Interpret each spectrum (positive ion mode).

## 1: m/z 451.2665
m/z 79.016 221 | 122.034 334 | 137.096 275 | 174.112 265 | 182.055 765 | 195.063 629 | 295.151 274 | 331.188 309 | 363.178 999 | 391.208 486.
Best ion formula, uncertain: C23H40NaO7+. This ion alone may not settle the call. Retention time: 349 s.
Annotated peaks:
m/z 79.016 C3H4NaO+
m/z 137.096 C9H13O+
m/z 195.063 C8H12NaO4+
m/z 295.151 C14H24NaO5+
m/z 331.188 C18H28NaO4+
m/z 363.178 C18H28NaO6+
m/z 391.208 C20H32NaO6+

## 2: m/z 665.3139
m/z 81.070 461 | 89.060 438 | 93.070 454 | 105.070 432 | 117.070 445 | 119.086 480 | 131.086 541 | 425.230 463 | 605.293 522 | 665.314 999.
C32H50NaO13+; most likely C32H50O13 as [M+Na]+. No structure assigned. This ion alone may not settle the call. Retention time: 350 s.
Annotated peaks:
m/z 81.070 C6H9+
m/z 89.060 C4H9O2+
m/z 93.070 C7H9+
m/z 105.070 C8H9+
m/z 117.070 C9H9+
m/z 119.086 C9H11+
m/z 131.086 C10H11+
m/z 425.230 C24H34NaO5+
m/z 605.293 C30H46NaO11+
m/z 665.314 C32H50NaO13+ (precursor)

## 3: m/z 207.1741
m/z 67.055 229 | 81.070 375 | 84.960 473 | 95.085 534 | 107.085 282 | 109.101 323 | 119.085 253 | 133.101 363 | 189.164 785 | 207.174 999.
C14H23O+; most likely C14H22O as [M+H]+. No structure assigned. Retention time: 350 s.
Annotated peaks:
m/z 67.055 C5H7+
m/z 81.070 C6H9+
m/z 95.085 C7H11+
m/z 107.085 C8H11+
m/z 109.101 C8H13+
m/z 119.085 C9H11+
m/z 189.164 C14H21+
m/z 207.174 C14H23O+ (precursor)

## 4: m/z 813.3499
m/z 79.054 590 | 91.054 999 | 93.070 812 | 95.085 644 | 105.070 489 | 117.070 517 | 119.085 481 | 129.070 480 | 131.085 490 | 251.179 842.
Small ions: 131.085 C10H11+, 129.070 C10H9+, 119.085 C9H11+, 117.070 C9H9+, 105.070 C8H9+, 95.085 C7H11+, 93.070 C7H9+, 91.054 C7H7+, 79.054 C6H7+. Often a marker: 91.054 (benzyl or tropylium); isomers are possible. Retention time: 351 s.

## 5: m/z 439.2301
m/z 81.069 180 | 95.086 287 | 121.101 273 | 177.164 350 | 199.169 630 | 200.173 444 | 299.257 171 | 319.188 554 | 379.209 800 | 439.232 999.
Best ion formula, uncertain: C21H36NaO8+. Retention time: 352 s.
Annotated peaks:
m/z 81.069 C6H9+
m/z 95.086 C7H11+
m/z 121.101 C9H13+
m/z 177.164 C13H21+
m/z 199.169 C12H23O2+
m/z 299.257 C18H35O3+
m/z 319.188 C17H28NaO4+
m/z 379.209 C19H32NaO6+
m/z 439.232 C21H36NaO8+ (precursor)

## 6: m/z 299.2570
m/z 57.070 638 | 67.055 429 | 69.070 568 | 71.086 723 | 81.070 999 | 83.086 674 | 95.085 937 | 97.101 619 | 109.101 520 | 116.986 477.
C18H35O3+; most likely C18H34O3 as [M+H]+. No structure assigned. Class: Fatty Acyls. Retention time: 353 s.
Annotated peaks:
m/z 57.070 C4H9+
m/z 67.055 C5H7+
m/z 69.070 C5H9+
m/z 71.086 C5H11+
m/z 81.070 C6H9+
m/z 83.086 C6H11+
m/z 95.085 C7H11+
m/z 97.101 C7H13+
m/z 109.101 C8H13+
Structure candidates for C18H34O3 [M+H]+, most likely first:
9-Oxooctadecanoic acid, CCCCCCCCCC(=O)CCCCCCCC(=O)O, p=30%
10-Oxooctadecanoic acid, CCCCCCCCC(=O)CCCCCCCCC(=O)O, p=5%
FA 18:1+1O, CCCCCCCCC1OC1CCCCCCCC(=O)O, p=4%
something else, p=61%

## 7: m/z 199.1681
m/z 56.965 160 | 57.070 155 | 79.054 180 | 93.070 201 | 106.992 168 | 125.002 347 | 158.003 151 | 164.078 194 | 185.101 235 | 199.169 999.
Ion formula C12H23O2+; adduct and structure open. This scan alone may not settle the call. Retention time: 353 s.

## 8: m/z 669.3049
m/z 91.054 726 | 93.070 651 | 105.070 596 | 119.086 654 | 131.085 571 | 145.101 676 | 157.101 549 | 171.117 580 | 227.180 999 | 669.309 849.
Small ions: 171.117 C13H15+, 157.101 C12H13+, 145.101 C11H13+, 131.085 C10H11+, 119.086 C9H11+, 105.070 C8H9+, 93.070 C7H9+, 91.054 C7H7+. Often a marker: 91.054 (benzyl or tropylium); isomers are possible. Candidate ion formulas, none certain: C28H49N2O16+ (score 0.17, explains 100%). Retention time: 353 s.

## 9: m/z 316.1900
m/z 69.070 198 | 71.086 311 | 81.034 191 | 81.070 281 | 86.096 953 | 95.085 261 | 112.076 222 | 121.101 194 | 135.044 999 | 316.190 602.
Tentatively piperettine, O=C(CCCCC=Cc1ccc2c(c1)OCO2)N1CCCCC1 (C19H25NO3, [M+H]+). Class: Benzodioxoles. Retention time: 353 s.
Annotated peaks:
m/z 69.070 C5H9+
m/z 71.086 C5H11+
m/z 81.034 C5H5O+
m/z 81.070 C6H9+
m/z 86.096 C5H12N+
m/z 95.085 C7H11+
m/z 112.076 C6H10NO+
m/z 121.101 C9H13+
m/z 135.044 C8H7O2+
m/z 316.190 C19H26NO3+ (precursor)
Structure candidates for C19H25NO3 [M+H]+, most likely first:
piperettine, O=C(CCCCC=Cc1ccc2c(c1)OCO2)N1CCCCC1, p=53%
CCC(C=CC(=O)N1CCCCC1)Cc1ccc2c(c1)OCO2, p=3%
something else, p=44%

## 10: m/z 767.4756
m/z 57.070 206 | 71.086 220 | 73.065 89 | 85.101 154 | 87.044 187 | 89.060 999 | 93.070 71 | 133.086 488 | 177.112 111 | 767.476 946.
C36H72NaO15+; most likely C36H72O15 as [M+Na]+. No structure assigned. This scan alone may not settle the call. Retention time: 354 s.
Annotated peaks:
m/z 57.070 C4H9+
m/z 71.086 C5H11+
m/z 73.065 C4H9O+
m/z 85.101 C6H13+
m/z 87.044 C4H7O2+
m/z 89.060 C4H9O2+
m/z 93.070 C7H9+
m/z 177.112 C8H17O4+
m/z 767.476 C36H72NaO15+ (precursor)
Structure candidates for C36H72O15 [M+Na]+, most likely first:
CCCCCCCCCC(=O)OCCOCCOCCOCCOCCOCCOCCOCCOCCOCCOCCOCCOCCO, p=38%
something else, p=62%

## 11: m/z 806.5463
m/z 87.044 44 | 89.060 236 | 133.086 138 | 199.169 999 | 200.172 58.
Likely CCCCCCCCCC(=O)OCCOCCOCCOCCOCCOCCOCCOCCOCCOCCOCCOCCOCCOCCO (C38H76O16, [M+NH4]+). Class: Fatty Acyls. Retention time: 354 s.
Annotated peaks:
m/z 87.044 C4H7O2+
m/z 89.060 C4H9O2+ (*CCOCCO)
m/z 199.169 C12H23O2+ (*CCOC(=O)CCCCCCCCC)
Structure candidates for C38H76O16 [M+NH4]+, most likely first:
CCCCCCCCCC(=O)OCCOCCOCCOCCOCCOCCOCCOCCOCCOCCOCCOCCOCCOCCO, p=73%
something else, p=27%

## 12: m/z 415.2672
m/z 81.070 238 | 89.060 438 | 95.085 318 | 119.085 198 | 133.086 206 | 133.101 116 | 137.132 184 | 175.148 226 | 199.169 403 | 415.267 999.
Small ions: 137.132 C10H17+, 119.085 C9H11+, 95.085 C7H11+, 89.060 C4H9O2+, 81.070 C6H9+. Often a marker: 89.060 (polyethylene glycol unit); isomers are possible. Candidate ion formulas, none certain: C22H39O7+ (score 0.32, explains 89%). Retention time: 354 s.

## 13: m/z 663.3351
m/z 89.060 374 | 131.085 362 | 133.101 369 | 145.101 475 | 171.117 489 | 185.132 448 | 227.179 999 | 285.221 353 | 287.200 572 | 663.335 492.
Candidate ion formulas, none certain: C35H51O12+ (score 0.51, explains 100%). The first would be C35H50O12 as [M+H]+. Assuming C35H51O12+: fragment formulas: 287.200 C19H27O2+, 285.221 C20H29O+, 227.179 C17H23+, 185.132 C14H17+, 171.117 C13H15+, 145.101 C11H13+, 131.085 C10H11+, 89.060 C4H9O2+. Retention time: 354 s.

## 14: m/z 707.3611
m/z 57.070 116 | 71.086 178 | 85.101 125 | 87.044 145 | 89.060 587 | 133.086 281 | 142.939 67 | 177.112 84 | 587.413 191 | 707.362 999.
Small ions: 89.060 C4H9O2+, 87.044 C4H7O2+, 85.101 C6H13+, 71.086 C5H11+, 57.070 C4H9+. Often a marker: 89.060 (polyethylene glycol unit); isomers are possible. Retention time: 355 s.

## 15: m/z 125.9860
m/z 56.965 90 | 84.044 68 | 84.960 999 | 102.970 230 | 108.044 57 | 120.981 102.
Probably not a sample metabolite as such: calcium adduct ion, CaC3H4NO2+. Retention time: 355 s.

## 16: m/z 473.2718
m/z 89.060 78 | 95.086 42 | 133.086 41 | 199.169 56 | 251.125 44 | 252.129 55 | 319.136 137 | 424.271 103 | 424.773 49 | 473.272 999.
Likely CCCCCCCCCC(=O)OCCOCCOCCOCCOCCOCC(=O)O (C22H42O9, [M+Na]+). Retention time: 355 s.
Annotated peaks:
m/z 89.060 C4H9O2+
m/z 95.086 C7H11+
m/z 199.169 C12H23O2+ (*CCOC(=O)CCCCCCCCC)
m/z 251.125 C12H20NaO4+
m/z 319.136 C12H24NaO8+
m/z 473.272 C22H42NaO9+ (precursor)
Structure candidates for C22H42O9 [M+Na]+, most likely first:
CCCCCCCCCC(=O)OCCOCCOCCOCCOCCOCC(=O)O, p=73%
something else, p=27%

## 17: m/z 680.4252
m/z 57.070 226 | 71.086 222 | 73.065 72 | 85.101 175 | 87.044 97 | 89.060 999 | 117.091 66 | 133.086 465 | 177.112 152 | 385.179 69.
Tentatively CCCCCCCCCCCCOCCOCCOCCOCCOCCOCCOCCOCCOCCOS(=O)(=O)O or a related isomer (C30H62O13S, [M+NH4]+). Class: Organic sulfuric acids and derivatives. Retention time: 355 s.
Annotated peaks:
m/z 57.070 C4H9+
m/z 71.086 C5H11+
m/z 73.065 C4H9O+
m/z 85.101 C6H13+
m/z 87.044 C4H7O2+
m/z 89.060 C4H9O2+
m/z 117.091 C6H13O2+
m/z 177.112 C8H17O4+
Structure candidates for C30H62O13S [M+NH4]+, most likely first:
CCCCCCCCCCCCOCCOCCOCCOCCOCCOCCOCCOCCOCCOS(=O)(=O)O, p=55%
something else, p=45%

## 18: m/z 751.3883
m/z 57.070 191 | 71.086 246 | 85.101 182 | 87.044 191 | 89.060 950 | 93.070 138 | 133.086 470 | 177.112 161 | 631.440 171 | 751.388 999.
Candidate ion formulas, none certain: C39H59O14+ (score 0.67, explains 95%). The first would be C39H58O14 as [M+H]+. Assuming C39H59O14+: assigned ions: 177.112 C8H17O4+, 93.070 C7H9+, 89.060 C4H9O2+, 87.044 C4H7O2+, 85.101 C6H13+, 71.086 C5H11+, 57.070 C4H9+. Retention time: 355 s.

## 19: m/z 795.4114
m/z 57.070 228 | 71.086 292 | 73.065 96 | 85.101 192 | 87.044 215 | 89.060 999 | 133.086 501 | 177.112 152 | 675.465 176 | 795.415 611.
Small ions: 89.060 C4H9O2+, 87.044 C4H7O2+, 85.101 C6H13+, 73.065 C4H9O+, 71.086 C5H11+, 57.070 C4H9+. Often a marker: 89.060 (polyethylene glycol unit); isomers are possible. Retention time: 356 s.

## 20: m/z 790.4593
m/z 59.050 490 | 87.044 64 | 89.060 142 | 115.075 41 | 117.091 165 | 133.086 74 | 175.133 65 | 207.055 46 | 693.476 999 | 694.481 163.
Small ions: 89.060 C4H9O2+, 87.044 C4H7O2+, 59.050 C3H7O+. Retention time: 356 s.

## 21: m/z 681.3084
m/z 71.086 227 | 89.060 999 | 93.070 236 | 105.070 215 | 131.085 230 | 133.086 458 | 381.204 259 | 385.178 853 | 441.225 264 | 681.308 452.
Small ions: 131.085 C10H11+, 105.070 C8H9+, 93.070 C7H9+, 89.060 C4H9O2+, 71.086 C5H11+. Often a marker: 89.060 (polyethylene glycol unit); isomers are possible. Retention time: 357 s.

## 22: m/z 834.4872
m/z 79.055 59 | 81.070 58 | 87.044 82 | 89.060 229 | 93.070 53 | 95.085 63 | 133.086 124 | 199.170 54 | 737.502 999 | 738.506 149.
Small ions: 95.085 C7H11+, 93.070 C7H9+, 89.060 C4H9O2+, 87.044 C4H7O2+, 81.070 C6H9+, 79.055 C6H7+. Often a marker: 89.060 (polyethylene glycol unit); isomers are possible. Retention time: 357 s.

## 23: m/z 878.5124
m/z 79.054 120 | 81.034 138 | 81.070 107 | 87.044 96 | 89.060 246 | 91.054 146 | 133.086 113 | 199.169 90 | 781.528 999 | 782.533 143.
Small ions: 91.054 C7H7+, 89.060 C4H9O2+, 87.044 C4H7O2+, 81.070 C6H9+, 81.034 C5H5O+, 79.054 C6H7+. Often a marker: 89.060 (polyethylene glycol unit); isomers are possible. Retention time: 357 s.

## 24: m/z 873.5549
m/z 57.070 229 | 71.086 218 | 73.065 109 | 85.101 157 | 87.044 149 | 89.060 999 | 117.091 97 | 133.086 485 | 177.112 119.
Small ions: 117.091 C6H13O2+, 89.060 C4H9O2+, 87.044 C4H7O2+, 85.101 C6H13+, 73.065 C4H9O+, 71.086 C5H11+, 57.070 C4H9+. Often a marker: 89.060 (polyethylene glycol unit); isomers are possible. Retention time: 357 s.

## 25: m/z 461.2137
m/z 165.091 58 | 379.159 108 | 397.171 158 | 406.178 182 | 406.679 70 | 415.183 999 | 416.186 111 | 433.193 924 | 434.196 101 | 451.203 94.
No annotation. Retention time: 360 s.

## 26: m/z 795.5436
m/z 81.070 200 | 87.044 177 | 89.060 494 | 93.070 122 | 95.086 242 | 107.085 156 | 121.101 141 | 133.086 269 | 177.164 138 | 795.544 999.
Likely CC(O)COC(C)COC(C)COC(C)COC(C)COC(C)COC(C)COC(C)COC(C)COC(C)COC(C)COC(C)COC(C)CO (C39H80O14, [M+Na]+). Class: Organooxygen compounds. This ion alone may not settle the call. Retention time: 360 s.
Annotated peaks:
m/z 81.070 C6H9+
m/z 87.044 C4H7O2+
m/z 89.060 C4H9O2+ (*COC(C)CO)
m/z 93.070 C7H9+
m/z 95.086 C7H11+
m/z 107.085 C8H11+
m/z 121.101 C9H13+
m/z 177.164 C13H21+
m/z 795.544 C39H80NaO14+ (precursor)

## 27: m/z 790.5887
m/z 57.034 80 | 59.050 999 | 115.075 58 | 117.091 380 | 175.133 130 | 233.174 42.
Likely CC(O)COC(C)COC(C)COC(C)COC(C)COC(C)COC(C)COC(C)COC(C)COC(C)COC(C)COC(C)COC(C)CO (C39H80O14, [M+NH4]+). Class: Organooxygen compounds. Retention time: 360 s.
Annotated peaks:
m/z 57.034 C3H5O+
m/z 59.050 C3H7O+
m/z 115.075 C6H11O2+
m/z 117.091 C6H13O2+
m/z 175.133 C9H19O3+
m/z 233.174 C12H25O4+
Structure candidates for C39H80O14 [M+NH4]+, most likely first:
CC(O)COC(C)COC(C)COC(C)COC(C)COC(C)COC(C)COC(C)COC(C)COC(C)COC(C)COC(C)COC(C)CO, p=77%
something else, p=23%

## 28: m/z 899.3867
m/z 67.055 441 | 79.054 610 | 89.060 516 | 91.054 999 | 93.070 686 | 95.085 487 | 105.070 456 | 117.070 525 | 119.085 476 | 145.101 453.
Small ions: 145.101 C11H13+, 119.085 C9H11+, 117.070 C9H9+, 105.070 C8H9+, 95.085 C7H11+, 93.070 C7H9+, 91.054 C7H7+, 89.060 C4H9O2+, 79.054 C6H7+, 67.055 C5H7+. Often a marker: 91.054 (benzyl or tropylium), 89.060 (polyethylene glycol unit); isomers are possible. Retention time: 361 s.

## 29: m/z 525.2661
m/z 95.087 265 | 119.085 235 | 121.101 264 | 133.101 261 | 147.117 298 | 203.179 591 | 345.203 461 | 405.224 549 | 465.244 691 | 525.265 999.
Precursor loses C2H4O2 to 465.244, C6H12O6 to 345.203. Small ions: 147.117 C11H15+, 121.101 C9H13+, 119.085 C9H11+. Retention time: 362 s.

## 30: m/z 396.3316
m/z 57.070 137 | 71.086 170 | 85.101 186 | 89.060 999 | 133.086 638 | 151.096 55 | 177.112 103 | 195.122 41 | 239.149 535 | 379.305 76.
Tentatively 2-[2-[2-[2-(2-decoxyethoxy)ethoxy]ethoxy]ethoxy]ethanol, CCCCCCCCCCOCCOCCOCCOCCOCCO or a related isomer (C20H42O6, [M+NH4]+). Class: Organooxygen compounds. Retention time: 362 s.
Annotated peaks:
m/z 57.070 C4H9+
m/z 71.086 C5H11+
m/z 85.101 C6H13+
m/z 89.060 C4H9O2+
m/z 151.096 C6H15O4+
m/z 177.112 C8H17O4+
m/z 195.122 C8H19O5+
m/z 239.149 C10H23O6+
m/z 379.305 C20H43O6+
Structure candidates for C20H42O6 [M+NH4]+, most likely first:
2-[2-[2-[2-(2-decoxyethoxy)ethoxy]ethoxy]ethoxy]ethanol, CCCCCCCCCCOCCOCCOCCOCCOCCO, p=52%
CCCCC(C)CCCCOCCOCCOCCOCCOCCO, p=6%
CCCCCCC(C)CCOCCOCCOCCOCCOCCO, p=5%
CC(C)CCCCCCCOCCOCCOCCOCCOCCO, p=4%
CCCCCC(C)CCCOCCOCCOCCOCCOCCO, p=4%
something else, p=29%

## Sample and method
Source: Homo sapiens
Instrument: Q Exactive
Study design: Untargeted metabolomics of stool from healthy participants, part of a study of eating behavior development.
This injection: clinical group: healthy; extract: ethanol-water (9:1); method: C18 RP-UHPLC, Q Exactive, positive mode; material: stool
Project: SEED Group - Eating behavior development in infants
